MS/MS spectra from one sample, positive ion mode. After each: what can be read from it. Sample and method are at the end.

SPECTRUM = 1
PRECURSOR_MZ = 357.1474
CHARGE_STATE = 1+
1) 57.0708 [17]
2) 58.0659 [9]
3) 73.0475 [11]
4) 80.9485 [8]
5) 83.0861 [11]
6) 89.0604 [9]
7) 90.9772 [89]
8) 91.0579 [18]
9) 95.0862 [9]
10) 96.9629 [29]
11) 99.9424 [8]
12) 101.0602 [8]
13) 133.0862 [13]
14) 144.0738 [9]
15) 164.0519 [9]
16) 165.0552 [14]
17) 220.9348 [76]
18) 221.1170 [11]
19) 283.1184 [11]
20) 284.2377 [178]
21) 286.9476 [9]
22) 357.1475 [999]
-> Low-mass fragments fit 95.0862 C7H11+, 83.0861 C6H11+, 57.0708 C4H9+. Eluted at 1.0 min. CE 27.5.

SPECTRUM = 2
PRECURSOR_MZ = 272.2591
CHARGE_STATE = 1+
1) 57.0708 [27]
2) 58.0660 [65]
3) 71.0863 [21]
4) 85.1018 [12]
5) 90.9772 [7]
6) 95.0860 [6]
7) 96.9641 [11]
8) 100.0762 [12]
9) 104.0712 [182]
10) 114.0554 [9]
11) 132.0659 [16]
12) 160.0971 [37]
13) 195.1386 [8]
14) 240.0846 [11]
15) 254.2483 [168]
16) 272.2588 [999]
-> Mass differences fit H2O to 254.2483. Assigned ions: 254.2483 C16H32NO+, 104.0712 C4H10NO2+, 58.0660 C3H8N+. Likely 2-(Dodecyldimethylammonio)acetate, CCCCCCCCCCCC[N+](C)(C)CC(=O)[O-] or a close isomer (C16H33NO2, [M+H]+). Confidence 0.70. Eluted at 1.0 min. CE 27.5.
Ranked candidates for C16H33NO2 [M+H]+: 2-(Dodecyldimethylammonio)acetate, CCCCCCCCCCCC[N+](C)(C)CC(=O)[O-]: 0.70 | other: 0.30

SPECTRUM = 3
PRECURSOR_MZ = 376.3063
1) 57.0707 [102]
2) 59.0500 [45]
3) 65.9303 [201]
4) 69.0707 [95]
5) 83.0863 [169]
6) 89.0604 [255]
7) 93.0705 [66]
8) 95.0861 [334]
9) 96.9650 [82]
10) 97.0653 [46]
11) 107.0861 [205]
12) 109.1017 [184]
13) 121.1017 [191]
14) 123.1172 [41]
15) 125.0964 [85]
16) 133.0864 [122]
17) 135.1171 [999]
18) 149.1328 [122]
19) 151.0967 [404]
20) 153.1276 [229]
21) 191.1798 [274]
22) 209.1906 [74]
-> Fragment formulas: 191.1798 C14H23+, 153.1276 C10H17O+, 151.0967 C6H15O4+, 95.0861 C7H11+. C20H42NO5+; most likely C20H38O5 as [M+NH4]+. No structure assigned. Confidence 0.87. Eluted at 1.0 min. CE 27.5.

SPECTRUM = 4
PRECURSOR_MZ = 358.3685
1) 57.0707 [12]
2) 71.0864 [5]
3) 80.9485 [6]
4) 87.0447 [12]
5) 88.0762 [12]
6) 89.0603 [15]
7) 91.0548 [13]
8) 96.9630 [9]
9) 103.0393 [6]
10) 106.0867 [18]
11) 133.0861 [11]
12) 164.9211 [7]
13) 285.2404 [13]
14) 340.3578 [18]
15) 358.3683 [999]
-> Assigned ions: 87.0447 C4H7O2+, 71.0864 C5H11+, 57.0707 C4H9+. Ion formula C22H48NO2+; adduct and structure open. The spectrum may be mixed. Eluted at 1.1 min. CE 27.5.

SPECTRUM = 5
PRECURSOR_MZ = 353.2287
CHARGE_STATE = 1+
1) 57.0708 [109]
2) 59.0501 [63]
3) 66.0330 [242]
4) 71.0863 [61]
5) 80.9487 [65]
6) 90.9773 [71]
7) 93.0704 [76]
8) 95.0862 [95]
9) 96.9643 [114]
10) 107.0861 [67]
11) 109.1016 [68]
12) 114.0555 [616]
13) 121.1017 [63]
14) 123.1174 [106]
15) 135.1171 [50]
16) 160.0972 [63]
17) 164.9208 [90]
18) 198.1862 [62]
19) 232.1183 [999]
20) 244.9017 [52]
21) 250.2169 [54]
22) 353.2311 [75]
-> Tentative composition C15H33N2O7+. Another ion of the same compound would help confirm this. Eluted at 1.0 min. CE 27.5.

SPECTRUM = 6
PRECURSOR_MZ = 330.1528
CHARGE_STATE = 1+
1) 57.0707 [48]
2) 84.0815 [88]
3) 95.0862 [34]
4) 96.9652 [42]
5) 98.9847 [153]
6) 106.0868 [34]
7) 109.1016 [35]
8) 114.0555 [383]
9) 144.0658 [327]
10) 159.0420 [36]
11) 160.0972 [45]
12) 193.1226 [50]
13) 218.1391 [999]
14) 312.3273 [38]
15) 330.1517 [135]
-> Low-mass fragments fit 144.0658 C6H10NO3+, 114.0555 C5H8NO2+, 84.0815 C5H10N+. Tentative formulas, best first: C13H25NNaO7+ (score 0.40, explains 85%). The spectrum may be mixed. Eluted at 1.0 min. CE 27.5.

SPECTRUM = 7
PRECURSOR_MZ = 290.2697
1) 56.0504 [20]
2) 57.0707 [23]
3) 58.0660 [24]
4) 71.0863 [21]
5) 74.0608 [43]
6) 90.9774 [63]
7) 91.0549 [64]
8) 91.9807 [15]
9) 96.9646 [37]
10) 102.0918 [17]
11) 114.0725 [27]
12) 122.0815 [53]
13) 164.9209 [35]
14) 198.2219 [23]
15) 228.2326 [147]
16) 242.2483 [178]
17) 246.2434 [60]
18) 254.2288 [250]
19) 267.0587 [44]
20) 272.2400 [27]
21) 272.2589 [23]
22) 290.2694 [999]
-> Assigned ions: 246.2434 C14H32NO2+, 242.2483 C15H32NO+, 228.2326 C14H30NO+, 122.0815 C4H12NO3+, 91.0549 C7H7+, 74.0608 C3H8NO+. Tentative composition C16H36NO3+. Confidence 0.84. The spectrum may be mixed. Eluted at 1.0 min. CE 27.5.
Ranked candidates: 16-hydroxypalmitic acid, O=C(O)CCCCCCCCCCCCCCCO as [M+NH4]+: 0.11 | hydroxyhexadecanoate, CCCCCCCCCCCCCCC(O)C(=O)O as [M+NH4]+: 0.04 | N,N-bis(2-hydroxyethyl)dodecan-1-amine oxide, CCCCCCCCCCCC[N+]([O-])(CCO)CCO as [M+H]+: 0.03 | other: 0.82

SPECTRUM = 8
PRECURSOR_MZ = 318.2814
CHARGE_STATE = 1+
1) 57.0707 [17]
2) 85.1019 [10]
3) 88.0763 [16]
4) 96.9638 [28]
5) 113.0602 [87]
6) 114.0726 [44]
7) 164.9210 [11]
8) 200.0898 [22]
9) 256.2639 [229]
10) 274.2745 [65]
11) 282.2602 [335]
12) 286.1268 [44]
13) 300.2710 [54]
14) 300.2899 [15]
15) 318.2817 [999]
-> Mass differences fit H2O to 300.2710, 2 H2O to 282.2602. Low-mass fragments fit 113.0602 C6H9O2+, 57.0707 C4H9+. Tentative formulas, best first: C18H37FNO2+ (score 0.12, explains 69%). Eluted at 1.0 min. CE 27.5.

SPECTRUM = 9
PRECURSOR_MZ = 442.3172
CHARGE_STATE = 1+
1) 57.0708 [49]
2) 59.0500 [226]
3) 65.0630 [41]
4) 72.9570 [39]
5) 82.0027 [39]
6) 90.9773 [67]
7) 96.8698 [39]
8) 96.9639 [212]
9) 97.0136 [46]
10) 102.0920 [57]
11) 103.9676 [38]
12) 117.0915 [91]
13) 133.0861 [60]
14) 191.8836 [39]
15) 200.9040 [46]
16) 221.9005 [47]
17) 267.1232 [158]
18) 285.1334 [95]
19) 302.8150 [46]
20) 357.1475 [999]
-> Tentative composition C24H44NO6+. Another ion of the same compound would help confirm this. Some main peaks are unassigned, so the spectrum may be mixed. Eluted at 1.0 min. CE 27.5.

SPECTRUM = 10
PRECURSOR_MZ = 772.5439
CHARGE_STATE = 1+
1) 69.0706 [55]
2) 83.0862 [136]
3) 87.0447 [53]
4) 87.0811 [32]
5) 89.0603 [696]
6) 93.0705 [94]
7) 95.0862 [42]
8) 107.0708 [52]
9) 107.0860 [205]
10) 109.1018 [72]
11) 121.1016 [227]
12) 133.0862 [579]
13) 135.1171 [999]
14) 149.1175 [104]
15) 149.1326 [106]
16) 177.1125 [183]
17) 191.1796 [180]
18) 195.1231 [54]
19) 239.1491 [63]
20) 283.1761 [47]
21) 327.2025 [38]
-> Tentative composition C38H78NO14+. This spectrum alone may not be enough to confirm it. Confidence 0.77. Eluted at 1.0 min. CE 27.5.

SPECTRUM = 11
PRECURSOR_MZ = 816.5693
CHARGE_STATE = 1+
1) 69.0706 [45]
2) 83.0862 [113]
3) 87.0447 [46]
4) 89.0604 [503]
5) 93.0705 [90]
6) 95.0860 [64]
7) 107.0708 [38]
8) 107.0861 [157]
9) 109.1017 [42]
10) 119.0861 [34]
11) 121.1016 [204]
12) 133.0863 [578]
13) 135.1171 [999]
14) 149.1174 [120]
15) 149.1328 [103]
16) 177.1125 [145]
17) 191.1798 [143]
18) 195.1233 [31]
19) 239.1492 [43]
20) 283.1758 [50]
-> Tentative composition C40H82NO15+. This spectrum alone may not be enough to confirm it. Confidence 0.83. Eluted at 1.0 min. CE 27.5.
Ranked candidates for C40H78O15 [M+NH4]+: CCCCCCCC(=O)OCCOCCOCCOCCOCCOCCOCCOCCOCCOCCOCCOCCOC(=O)CCCCCCC: 0.31 | CCCCCCCCCC(=O)OCCOCCOCCOCCOCCOCCOCCOCCOCCOCCOCCOCCOC(=O)CCCCC: 0.08 | CCCCC(CC)C(=O)OCCOCCOCCOCCOCCOCCOCCOCCOCCOCCOCCOCCOC(=O)C(CC)CCCC: 0.08 | CCCCCCCC(=O)OCCOCCOCCOCCOCCOCCOCCOCCOCCOCCOCCOCCOC(=O)C(CC)CCCC: 0.06 | other: 0.47

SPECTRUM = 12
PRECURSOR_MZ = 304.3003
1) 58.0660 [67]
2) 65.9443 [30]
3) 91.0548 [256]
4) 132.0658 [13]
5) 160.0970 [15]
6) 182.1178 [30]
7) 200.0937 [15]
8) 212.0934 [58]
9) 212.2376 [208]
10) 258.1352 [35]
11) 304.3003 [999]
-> [M]+ of C21H38N: Benzododecinium, CCCCCCCCCCCC[N+](C)(C)Cc1ccccc1, or an isomer much like it. Class: Benzene and substituted derivatives. A better scan would help confirm this. Confidence 0.92. Eluted at 1.0 min. CE 27.5.
Ranked candidates for C21H38N [M]+: Benzododecinium, CCCCCCCCCCCC[N+](C)(C)Cc1ccccc1: 0.92 | other: 0.08

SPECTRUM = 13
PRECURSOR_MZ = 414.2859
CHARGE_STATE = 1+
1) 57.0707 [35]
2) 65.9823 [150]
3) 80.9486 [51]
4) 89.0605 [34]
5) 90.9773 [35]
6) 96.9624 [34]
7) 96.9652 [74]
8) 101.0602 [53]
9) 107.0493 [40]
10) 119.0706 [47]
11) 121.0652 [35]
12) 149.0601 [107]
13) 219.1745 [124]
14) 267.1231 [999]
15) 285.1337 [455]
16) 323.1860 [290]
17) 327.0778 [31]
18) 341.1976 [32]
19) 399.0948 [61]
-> Ion formula C22H40NO6+; adduct and structure open. Some main peaks are unassigned, so the spectrum may be mixed. Eluted at 1.0 min. CE 27.5.

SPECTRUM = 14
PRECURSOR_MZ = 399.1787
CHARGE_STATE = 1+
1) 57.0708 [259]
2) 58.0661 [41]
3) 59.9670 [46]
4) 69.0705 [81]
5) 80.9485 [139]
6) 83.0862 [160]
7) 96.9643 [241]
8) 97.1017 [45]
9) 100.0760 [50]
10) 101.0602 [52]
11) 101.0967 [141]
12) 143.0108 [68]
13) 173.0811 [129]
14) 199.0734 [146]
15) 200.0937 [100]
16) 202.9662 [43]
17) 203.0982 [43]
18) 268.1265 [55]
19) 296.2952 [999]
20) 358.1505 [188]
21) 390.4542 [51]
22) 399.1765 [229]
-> Ion formula C18H32KO7+; adduct and structure open. Another ion of the same compound would help confirm this. Some main peaks are unassigned, so the spectrum may be mixed. Eluted at 1.0 min. CE 27.5.

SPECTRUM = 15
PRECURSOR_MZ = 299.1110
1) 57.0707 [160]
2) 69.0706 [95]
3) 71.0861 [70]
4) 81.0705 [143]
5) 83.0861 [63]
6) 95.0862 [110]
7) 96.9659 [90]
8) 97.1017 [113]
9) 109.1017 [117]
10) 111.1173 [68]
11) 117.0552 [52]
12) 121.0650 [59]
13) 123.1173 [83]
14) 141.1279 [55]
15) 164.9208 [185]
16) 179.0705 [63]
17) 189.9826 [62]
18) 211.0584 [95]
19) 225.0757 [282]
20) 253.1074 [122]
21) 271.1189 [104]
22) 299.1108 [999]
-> Mass differences fit CH2O2 to 253.1074. Ion formula C12H20NaO7+; adduct and structure open. A better scan would help confirm this. Confidence 0.97. Eluted at 1.0 min. CE 27.5.

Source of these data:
Organism or sample type: Homo sapiens
Instrument: Thermo Q Exactive Orbitrap
Study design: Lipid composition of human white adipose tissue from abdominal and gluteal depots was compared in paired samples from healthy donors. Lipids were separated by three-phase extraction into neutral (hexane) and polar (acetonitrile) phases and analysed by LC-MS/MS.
Material: adipose tissue
Clinical group: healthy
Extract: hexane phase (neutral lipids)
This injection: sample source: Gluteal WAT; extraction phase: HEX
Project: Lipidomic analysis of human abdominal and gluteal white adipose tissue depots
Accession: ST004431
